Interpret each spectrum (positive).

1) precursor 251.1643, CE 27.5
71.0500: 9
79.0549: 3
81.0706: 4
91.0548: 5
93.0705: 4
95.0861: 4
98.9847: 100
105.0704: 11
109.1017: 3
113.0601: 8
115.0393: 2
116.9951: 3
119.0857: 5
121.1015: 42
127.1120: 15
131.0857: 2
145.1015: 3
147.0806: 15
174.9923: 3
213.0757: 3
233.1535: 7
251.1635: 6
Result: Composition C15H23O3+; not identified further. Some main peaks are unassigned, so the spectrum may be mixed.

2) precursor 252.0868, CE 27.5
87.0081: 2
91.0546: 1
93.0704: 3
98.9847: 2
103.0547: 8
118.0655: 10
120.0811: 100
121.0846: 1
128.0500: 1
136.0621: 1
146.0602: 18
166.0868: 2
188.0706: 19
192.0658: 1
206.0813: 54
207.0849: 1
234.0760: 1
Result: [M+H]+ of C12H13NO5, probably n-carboxyacetyl-d-phenylalanine, O=C(O)CC(=O)NC(Cc1ccccc1)C(=O)O. Class: Carboxylic acids and derivatives. Confidence 0.75.
Fragment ions: m/z 103.0547 C8H7+; m/z 118.0655 C8H8N+; m/z 120.0811 C8H10N+ phenylalanine immonium; m/z 146.0602 C9H8NO+; m/z 188.0706 C11H10NO2+ (CH2O2 + H2O lost); m/z 206.0813 C11H12NO3+ (CH2O2 lost)
Candidates for C12H13NO5 [M+H]+, with the chance of each: n-carboxyacetyl-d-phenylalanine, O=C(O)CC(=O)NC(Cc1ccccc1)C(=O)O (0.75); other (0.25)

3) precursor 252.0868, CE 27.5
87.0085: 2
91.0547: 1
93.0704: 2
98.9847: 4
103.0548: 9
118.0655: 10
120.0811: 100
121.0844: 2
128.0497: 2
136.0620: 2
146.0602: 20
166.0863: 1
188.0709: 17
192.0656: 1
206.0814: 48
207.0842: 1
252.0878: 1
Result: [M+H]+ of C12H13NO5, probably n-carboxyacetyl-d-phenylalanine, O=C(O)CC(=O)NC(Cc1ccccc1)C(=O)O. Class: Carboxylic acids and derivatives. Confidence 0.75.
Fragment ions: m/z 103.0548 C8H7+; m/z 118.0655 C8H8N+; m/z 120.0811 C8H10N+ phenylalanine immonium; m/z 146.0602 C9H8NO+; m/z 188.0709 C11H10NO2+ (CH2O2 + H2O lost); m/z 206.0814 C11H12NO3+ (CH2O2 lost); m/z 252.0878 precursor
Candidates for C12H13NO5 [M+H]+, with the chance of each: n-carboxyacetyl-d-phenylalanine, O=C(O)CC(=O)NC(Cc1ccccc1)C(=O)O (0.75); other (0.25)

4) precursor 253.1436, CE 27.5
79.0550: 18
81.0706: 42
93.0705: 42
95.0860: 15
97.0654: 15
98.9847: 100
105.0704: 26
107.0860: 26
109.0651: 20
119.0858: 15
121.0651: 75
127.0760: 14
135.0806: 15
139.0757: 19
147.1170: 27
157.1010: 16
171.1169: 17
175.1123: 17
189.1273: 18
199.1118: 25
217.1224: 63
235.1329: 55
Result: Composition C14H21O4+; not identified further. Confidence 1.00.
Fragment ions: m/z 79.0550 C6H7+; m/z 81.0706 C6H9+; m/z 93.0705 C7H9+; m/z 95.0860 C7H11+; m/z 97.0654 C6H9O+; m/z 105.0704 C8H9+; m/z 107.0860 C8H11+; m/z 109.0651 C7H9O+; m/z 119.0858 C9H11+; m/z 121.0651 C8H9O+; m/z 127.0760 C7H11O2+; m/z 135.0806 C9H11O+; m/z 139.0757 C8H11O2+; m/z 147.1170 C11H15+; m/z 157.1010 C12H13+ (C2H8O4 lost); m/z 171.1169 C13H15+ (CH6O4 lost); m/z 175.1123 C12H15O+ (C2H6O3 lost); m/z 189.1273 C13H17O+ (CH2O2 + H2O lost); m/z 199.1118 C14H15O+ (3 H2O lost); m/z 217.1224 C14H17O2+ (2 H2O lost); m/z 235.1329 C14H19O3+ (H2O lost)

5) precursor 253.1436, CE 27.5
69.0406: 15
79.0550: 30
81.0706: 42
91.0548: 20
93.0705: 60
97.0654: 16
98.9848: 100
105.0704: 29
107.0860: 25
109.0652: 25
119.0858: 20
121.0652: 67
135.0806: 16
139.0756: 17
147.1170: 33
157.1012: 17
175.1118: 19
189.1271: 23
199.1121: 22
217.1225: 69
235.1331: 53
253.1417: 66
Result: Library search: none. Formula: undetermined. Losses from the precursor: H2O to 235.1331, 2 H2O to 217.1225, CH2O2 + H2O to 189.1271, C6H10O4 to 107.0860. Fragments with one fitting formula: 147.1170 C11H15+, 139.0756 C8H11O2+, 135.0806 C9H11O+, 121.0652 C8H9O+, 119.0858 C9H11+, 109.0652 C7H9O+, 107.0860 C8H11+, 105.0704 C8H9+, 97.0654 C6H9O+, 93.0705 C7H9+, 91.0548 C7H7+. Commonly read as 91.0548 (benzyl or tropylium), though other structures fit.

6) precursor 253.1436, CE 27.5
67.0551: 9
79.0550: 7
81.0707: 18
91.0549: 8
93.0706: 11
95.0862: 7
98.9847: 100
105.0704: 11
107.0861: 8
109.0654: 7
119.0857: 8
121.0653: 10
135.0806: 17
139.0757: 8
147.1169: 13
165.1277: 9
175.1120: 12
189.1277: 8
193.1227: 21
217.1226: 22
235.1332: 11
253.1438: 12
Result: Composition C14H21O4+; not identified further. Confidence 1.00.
Fragment ions: m/z 67.0551 C5H7+; m/z 79.0550 C6H7+; m/z 81.0707 C6H9+; m/z 91.0549 C7H7+; m/z 93.0706 C7H9+; m/z 95.0862 C7H11+; m/z 105.0704 C8H9+; m/z 107.0861 C8H11+; m/z 109.0654 C7H9O+; m/z 119.0857 C9H11+; m/z 121.0653 C8H9O+; m/z 135.0806 C9H11O+; m/z 139.0757 C8H11O2+; m/z 147.1169 C11H15+; m/z 165.1277 C11H17O+ (C3H4O3 lost); m/z 175.1120 C12H15O+ (C2H6O3 lost); m/z 189.1277 C13H17O+ (CH2O2 + H2O lost); m/z 193.1227 C12H17O2+ (C2H4O2 lost); m/z 217.1226 C14H17O2+ (2 H2O lost); m/z 235.1332 C14H19O3+ (H2O lost); m/z 253.1438 precursor

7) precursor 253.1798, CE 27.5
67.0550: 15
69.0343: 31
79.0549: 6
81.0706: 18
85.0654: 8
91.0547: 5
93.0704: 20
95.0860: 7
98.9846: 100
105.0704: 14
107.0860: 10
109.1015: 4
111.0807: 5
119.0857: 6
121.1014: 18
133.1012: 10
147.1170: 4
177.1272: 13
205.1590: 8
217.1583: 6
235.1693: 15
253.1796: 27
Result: Composition C15H25O3+; not identified further. Confidence 1.00.
Fragment ions: m/z 67.0550 C5H7+; m/z 69.0343 C4H5O+; m/z 79.0549 C6H7+; m/z 81.0706 C6H9+; m/z 85.0654 C5H9O+; m/z 91.0547 C7H7+; m/z 93.0704 C7H9+; m/z 95.0860 C7H11+; m/z 105.0704 C8H9+; m/z 107.0860 C8H11+; m/z 109.1015 C8H13+; m/z 111.0807 C7H11O+; m/z 119.0857 C9H11+; m/z 121.1014 C9H13+; m/z 133.1012 C10H13+; m/z 147.1170 C11H15+; m/z 177.1272 C12H17O+ (C3H8O2 lost); m/z 205.1590 C14H21O+ (CH4O2 lost); m/z 217.1583 C15H21O+ (2 H2O lost); m/z 235.1693 C15H23O2+ (H2O lost); m/z 253.1796 precursor

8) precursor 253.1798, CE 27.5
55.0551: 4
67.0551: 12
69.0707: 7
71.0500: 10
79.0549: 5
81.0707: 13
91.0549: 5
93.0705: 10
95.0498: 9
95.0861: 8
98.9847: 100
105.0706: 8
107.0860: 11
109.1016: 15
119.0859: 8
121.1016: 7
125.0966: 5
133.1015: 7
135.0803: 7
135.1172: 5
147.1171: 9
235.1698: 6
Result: Tentative composition C15H25O3+. This spectrum alone may not be enough to confirm it. Some main peaks are unassigned, so the spectrum may be mixed.

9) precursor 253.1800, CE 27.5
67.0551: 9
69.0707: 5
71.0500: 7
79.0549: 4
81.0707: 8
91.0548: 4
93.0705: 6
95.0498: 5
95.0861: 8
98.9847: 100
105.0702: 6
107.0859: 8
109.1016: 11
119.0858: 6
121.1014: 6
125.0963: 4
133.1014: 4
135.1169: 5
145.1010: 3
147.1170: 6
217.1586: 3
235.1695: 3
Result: Composition C15H25O3+; not identified further. Some main peaks are unassigned, so the spectrum may be mixed.

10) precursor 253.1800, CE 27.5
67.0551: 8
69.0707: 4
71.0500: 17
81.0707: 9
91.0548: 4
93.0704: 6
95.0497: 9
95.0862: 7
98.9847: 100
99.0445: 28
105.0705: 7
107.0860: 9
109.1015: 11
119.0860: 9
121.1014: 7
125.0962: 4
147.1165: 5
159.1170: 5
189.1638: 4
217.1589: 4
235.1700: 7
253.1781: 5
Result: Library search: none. Formula: undetermined. Fragments with one fitting formula: 121.1014 C9H13+, 119.0860 C9H11+, 109.1015 C8H13+, 107.0860 C8H11+, 105.0705 C8H9+, 99.0445 C5H7O2+, 95.0862 C7H11+, 95.0497 C6H7O+, 93.0704 C7H9+.

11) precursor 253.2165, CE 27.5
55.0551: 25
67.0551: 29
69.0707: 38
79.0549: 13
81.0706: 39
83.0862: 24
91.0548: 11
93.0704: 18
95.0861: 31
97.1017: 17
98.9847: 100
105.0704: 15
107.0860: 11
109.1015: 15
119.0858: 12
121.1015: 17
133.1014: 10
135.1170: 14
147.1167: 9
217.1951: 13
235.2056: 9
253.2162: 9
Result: Composition C16H29O2+; not identified further. Confidence 1.00.
Fragment ions: m/z 55.0551 C4H7+; m/z 67.0551 C5H7+; m/z 69.0707 C5H9+; m/z 79.0549 C6H7+; m/z 81.0706 C6H9+; m/z 83.0862 C6H11+; m/z 91.0548 C7H7+; m/z 93.0704 C7H9+; m/z 95.0861 C7H11+; m/z 97.1017 C7H13+; m/z 105.0704 C8H9+; m/z 107.0860 C8H11+; m/z 109.1015 C8H13+; m/z 119.0858 C9H11+; m/z 121.1015 C9H13+; m/z 133.1014 C10H13+; m/z 135.1170 C10H15+; m/z 217.1951 C16H25+ (2 H2O lost); m/z 235.2056 C16H27O+ (H2O lost); m/z 253.2162 precursor

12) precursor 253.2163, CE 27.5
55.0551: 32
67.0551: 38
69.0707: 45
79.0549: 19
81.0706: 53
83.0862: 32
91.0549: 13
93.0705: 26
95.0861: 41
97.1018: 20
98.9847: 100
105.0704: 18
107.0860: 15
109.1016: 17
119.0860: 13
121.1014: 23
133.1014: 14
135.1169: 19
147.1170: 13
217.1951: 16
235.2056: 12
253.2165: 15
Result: Composition C16H29O2+; not identified further. Confidence 1.00.
Fragment ions: m/z 55.0551 C4H7+; m/z 67.0551 C5H7+; m/z 69.0707 C5H9+; m/z 79.0549 C6H7+; m/z 81.0706 C6H9+; m/z 83.0862 C6H11+; m/z 91.0549 C7H7+; m/z 93.0705 C7H9+; m/z 95.0861 C7H11+; m/z 97.1018 C7H13+; m/z 105.0704 C8H9+; m/z 107.0860 C8H11+; m/z 109.1016 C8H13+; m/z 119.0860 C9H11+; m/z 121.1014 C9H13+; m/z 133.1014 C10H13+; m/z 135.1169 C10H15+; m/z 217.1951 C16H25+ (2 H2O lost); m/z 235.2056 C16H27O+ (H2O lost); m/z 253.2165 precursor

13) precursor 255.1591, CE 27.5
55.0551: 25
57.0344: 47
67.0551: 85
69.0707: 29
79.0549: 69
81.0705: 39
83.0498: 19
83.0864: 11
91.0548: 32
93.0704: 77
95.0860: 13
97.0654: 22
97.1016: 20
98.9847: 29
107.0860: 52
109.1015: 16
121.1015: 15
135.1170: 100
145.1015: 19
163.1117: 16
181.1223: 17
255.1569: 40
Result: C14H23O4+; most likely C14H22O4 as [M+H]+. No structure assigned. Confidence 0.72.
Fragment ions: m/z 55.0551 C4H7+; m/z 57.0344 C3H5O+; m/z 67.0551 C5H7+; m/z 69.0707 C5H9+; m/z 79.0549 C6H7+; m/z 81.0705 C6H9+; m/z 83.0498 C5H7O+; m/z 83.0864 C6H11+; m/z 91.0548 C7H7+; m/z 93.0704 C7H9+; m/z 95.0860 C7H11+; m/z 97.0654 C6H9O+; m/z 97.1016 C7H13+; m/z 107.0860 C8H11+; m/z 109.1015 C8H13+; m/z 121.1015 C9H13+; m/z 135.1170 C10H15+; m/z 145.1015 C11H13+; m/z 163.1117 C11H15O+ (C3H8O3 lost); m/z 181.1223 C11H17O2+ (C3H6O2 lost); m/z 255.1569 precursor

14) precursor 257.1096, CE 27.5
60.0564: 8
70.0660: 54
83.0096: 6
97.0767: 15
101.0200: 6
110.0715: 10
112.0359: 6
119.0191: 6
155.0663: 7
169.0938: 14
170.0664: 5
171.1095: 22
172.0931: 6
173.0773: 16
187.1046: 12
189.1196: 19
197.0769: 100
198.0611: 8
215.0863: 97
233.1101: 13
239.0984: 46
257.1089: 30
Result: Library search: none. Formula: undetermined. Losses from the precursor: H2O to 239.0984, C3H2O3 to 171.1095.

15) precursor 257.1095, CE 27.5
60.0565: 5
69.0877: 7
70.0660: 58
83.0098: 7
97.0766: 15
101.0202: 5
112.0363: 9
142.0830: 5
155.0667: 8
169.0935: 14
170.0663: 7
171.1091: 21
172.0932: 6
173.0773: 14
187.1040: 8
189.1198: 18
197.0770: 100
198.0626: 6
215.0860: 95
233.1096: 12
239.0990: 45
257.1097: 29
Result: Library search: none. Formula: undetermined. Losses from the precursor: H2O to 239.0990, C3H2O3 to 171.1091. Fragments with one fitting formula: 97.0766 C5H9N2+.

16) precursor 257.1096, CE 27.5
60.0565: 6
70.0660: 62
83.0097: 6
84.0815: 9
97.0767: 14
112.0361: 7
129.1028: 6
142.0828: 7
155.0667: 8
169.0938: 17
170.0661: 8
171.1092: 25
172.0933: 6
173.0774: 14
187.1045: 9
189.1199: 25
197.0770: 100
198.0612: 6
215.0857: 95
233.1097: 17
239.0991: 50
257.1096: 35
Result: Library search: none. Formula: undetermined. Losses from the precursor: H2O to 239.0991, C3H2O3 to 171.1092. Fragments with one fitting formula: 129.1028 C6H13N2O+, 97.0767 C5H9N2+.

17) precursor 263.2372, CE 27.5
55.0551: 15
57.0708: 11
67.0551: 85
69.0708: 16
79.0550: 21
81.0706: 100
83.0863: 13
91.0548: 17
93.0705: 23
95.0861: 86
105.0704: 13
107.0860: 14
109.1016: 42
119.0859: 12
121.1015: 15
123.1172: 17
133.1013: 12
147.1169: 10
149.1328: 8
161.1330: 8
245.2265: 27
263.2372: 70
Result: Composition C18H31O+; not identified further. Class: Fatty Acyls. Confidence 1.00.
Fragment ions: m/z 55.0551 C4H7+; m/z 57.0708 C4H9+; m/z 67.0551 C5H7+; m/z 69.0708 C5H9+; m/z 79.0550 C6H7+; m/z 81.0706 C6H9+; m/z 83.0863 C6H11+; m/z 91.0548 C7H7+; m/z 93.0705 C7H9+; m/z 95.0861 C7H11+; m/z 105.0704 C8H9+; m/z 107.0860 C8H11+; m/z 109.1016 C8H13+; m/z 119.0859 C9H11+; m/z 121.1015 C9H13+; m/z 123.1172 C9H15+; m/z 133.1013 C10H13+; m/z 147.1169 C11H15+; m/z 149.1328 C11H17+; m/z 161.1330 C12H17+; m/z 245.2265 C18H29+ (H2O lost); m/z 263.2372 precursor

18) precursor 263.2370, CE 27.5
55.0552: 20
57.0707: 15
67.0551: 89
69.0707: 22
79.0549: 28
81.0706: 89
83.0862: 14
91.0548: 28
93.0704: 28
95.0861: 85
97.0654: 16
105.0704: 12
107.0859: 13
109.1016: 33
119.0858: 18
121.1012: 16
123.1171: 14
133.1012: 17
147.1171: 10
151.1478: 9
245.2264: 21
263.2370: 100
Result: Composition C18H31O+; not identified further. Class: Fatty Acyls. Confidence 1.00.
Fragment ions: m/z 55.0552 C4H7+; m/z 57.0707 C4H9+; m/z 67.0551 C5H7+; m/z 69.0707 C5H9+; m/z 79.0549 C6H7+; m/z 81.0706 C6H9+; m/z 83.0862 C6H11+; m/z 91.0548 C7H7+; m/z 93.0704 C7H9+; m/z 95.0861 C7H11+; m/z 97.0654 C6H9O+; m/z 105.0704 C8H9+; m/z 107.0859 C8H11+; m/z 109.1016 C8H13+; m/z 119.0858 C9H11+; m/z 121.1012 C9H13+; m/z 123.1171 C9H15+; m/z 133.1012 C10H13+; m/z 147.1171 C11H15+; m/z 151.1478 C11H19+; m/z 245.2264 C18H29+ (H2O lost); m/z 263.2370 precursor

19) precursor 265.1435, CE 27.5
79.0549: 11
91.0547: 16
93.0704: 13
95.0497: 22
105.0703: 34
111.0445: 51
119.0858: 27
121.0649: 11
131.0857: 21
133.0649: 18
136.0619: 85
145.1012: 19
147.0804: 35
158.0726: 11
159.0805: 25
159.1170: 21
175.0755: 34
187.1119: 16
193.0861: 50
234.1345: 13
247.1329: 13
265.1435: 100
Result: Composition C15H21O4+; not identified further. Confidence 1.00.
Fragment ions: m/z 79.0549 C6H7+; m/z 91.0547 C7H7+; m/z 93.0704 C7H9+; m/z 95.0497 C6H7O+; m/z 105.0703 C8H9+; m/z 111.0445 C6H7O2+; m/z 119.0858 C9H11+; m/z 121.0649 C8H9O+; m/z 131.0857 C10H11+; m/z 133.0649 C9H9O+; m/z 145.1012 C11H13+; m/z 147.0804 C10H11O+; m/z 158.0726 C11H10O+•; m/z 159.0805 C11H11O+; m/z 159.1170 C12H15+; m/z 175.0755 C11H11O2+ (C4H10O2 lost); m/z 187.1119 C13H15O+ (C2H6O3 lost); m/z 193.0861 C11H13O3+ (C4H8O lost); m/z 247.1329 C15H19O3+ (H2O lost); m/z 265.1435 precursor

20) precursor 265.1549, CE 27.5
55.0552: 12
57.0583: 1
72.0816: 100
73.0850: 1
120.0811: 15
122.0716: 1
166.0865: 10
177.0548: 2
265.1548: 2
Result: [M+H]+ of C14H20N2O3; probably Valylphenylalanine, CC(C)C(N)C(=O)NC(Cc1ccccc1)C(=O)O or a near isomer. Confidence 0.77.
Fragment ions: m/z 55.0552 C4H7+; m/z 72.0816 C4H10N+; m/z 120.0811 C8H10N+; m/z 166.0865 C9H12NO2+ (C5H9NO lost); m/z 265.1548 precursor
Candidates for C14H20N2O3 [M+H]+, with the chance of each: Valylphenylalanine, CC(C)C(N)C(=O)NC(Cc1ccccc1)C(=O)O (0.77); other (0.23)

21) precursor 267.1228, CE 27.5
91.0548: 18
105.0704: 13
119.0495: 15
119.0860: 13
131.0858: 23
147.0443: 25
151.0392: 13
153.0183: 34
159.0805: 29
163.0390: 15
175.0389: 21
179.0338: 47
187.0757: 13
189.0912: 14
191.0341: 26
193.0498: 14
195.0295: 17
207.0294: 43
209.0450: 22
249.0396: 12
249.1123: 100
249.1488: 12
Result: C14H19O5+; most likely C14H18O5 as [M+H]+. No structure assigned. Confidence 0.78.
Fragment ions: m/z 91.0548 C7H7+; m/z 105.0704 C8H9+; m/z 119.0495 C8H7O+; m/z 119.0860 C9H11+; m/z 131.0858 C10H11+; m/z 147.0443 C9H7O2+; m/z 151.0392 C8H7O3+; m/z 153.0183 C7H5O4+; m/z 159.0805 C11H11O+; m/z 163.0390 C9H7O3+; m/z 179.0338 C9H7O4+ (C5H12O lost); m/z 187.0757 C12H11O2+ (C2H8O3 lost); m/z 189.0912 C12H13O2+ (C2H6O3 lost); m/z 193.0498 C10H9O4+ (C4H10O lost); m/z 195.0295 C9H7O5+ (C5H12 lost); m/z 209.0450 C10H9O5+ (C4H10 lost); m/z 249.1123 C14H17O4+ (H2O lost)

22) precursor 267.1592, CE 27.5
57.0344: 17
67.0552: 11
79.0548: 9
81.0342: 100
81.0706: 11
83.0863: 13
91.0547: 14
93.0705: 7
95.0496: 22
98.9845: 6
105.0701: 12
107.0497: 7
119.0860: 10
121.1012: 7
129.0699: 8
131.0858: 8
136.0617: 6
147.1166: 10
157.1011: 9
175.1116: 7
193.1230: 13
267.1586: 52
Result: C15H23O4+; most likely C15H22O4 as [M+H]+. No structure assigned. Confidence 0.74.
Fragment ions: m/z 57.0344 C3H5O+; m/z 67.0552 C5H7+; m/z 79.0548 C6H7+; m/z 81.0342 C5H5O+; m/z 81.0706 C6H9+; m/z 83.0863 C6H11+; m/z 91.0547 C7H7+; m/z 93.0705 C7H9+; m/z 95.0496 C6H7O+; m/z 105.0701 C8H9+; m/z 107.0497 C7H7O+; m/z 119.0860 C9H11+; m/z 121.1012 C9H13+; m/z 129.0699 C10H9+; m/z 131.0858 C10H11+; m/z 147.1166 C11H15+; m/z 157.1011 C12H13+; m/z 175.1116 C12H15O+ (C3H8O3 lost); m/z 193.1230 C12H17O2+ (C3H6O2 lost); m/z 267.1586 precursor
Candidates for C15H22O4 [M+H]+, with the chance of each: O=C(CCCCCCCc1ccco1)OCC1CO1 (in silico) (0.14); other (0.86)

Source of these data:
Source given for the study: Persicaria chinensis
Mass spectrometer: Q Exactive
Dataset: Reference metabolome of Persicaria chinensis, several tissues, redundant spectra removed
